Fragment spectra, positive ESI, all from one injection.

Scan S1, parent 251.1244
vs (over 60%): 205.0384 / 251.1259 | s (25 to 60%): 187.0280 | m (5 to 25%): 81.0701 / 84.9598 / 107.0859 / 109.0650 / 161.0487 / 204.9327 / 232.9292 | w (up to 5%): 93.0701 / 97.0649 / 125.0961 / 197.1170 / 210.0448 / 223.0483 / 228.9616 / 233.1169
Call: Tentative composition C12H20NaO4+. This ion alone may not settle the call. It comes off at 63 s.

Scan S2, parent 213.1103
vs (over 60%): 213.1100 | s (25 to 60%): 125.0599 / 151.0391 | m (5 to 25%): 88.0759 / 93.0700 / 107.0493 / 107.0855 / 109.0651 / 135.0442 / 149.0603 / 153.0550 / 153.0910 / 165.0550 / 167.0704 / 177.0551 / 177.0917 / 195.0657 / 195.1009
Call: Losses from the precursor: H2O to 195.1009. Low-mass fragments fit 107.0855 C8H11+, 93.0700 C7H9+, 88.0759 C4H10NO+. It comes off at 65 s.

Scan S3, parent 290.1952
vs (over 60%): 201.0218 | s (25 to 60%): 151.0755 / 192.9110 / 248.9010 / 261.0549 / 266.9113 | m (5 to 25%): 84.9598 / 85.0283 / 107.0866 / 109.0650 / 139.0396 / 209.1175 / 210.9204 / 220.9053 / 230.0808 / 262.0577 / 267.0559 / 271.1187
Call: Low-mass fragments fit 107.0866 C8H11+, 85.0283 C4H5O2+. It comes off at 65 s.

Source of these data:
Organism: Homo sapiens
MS platform: Q Exactive
Study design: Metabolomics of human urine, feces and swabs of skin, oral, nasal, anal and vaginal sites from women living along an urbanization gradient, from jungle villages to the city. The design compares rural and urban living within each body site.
This injection: clinical group: healthy; extract: ethanol-water (9:1); material: vagina; method: C18 positive ESI, Q Exactive
Study: Amerindians UrbanizationGradient
MassIVE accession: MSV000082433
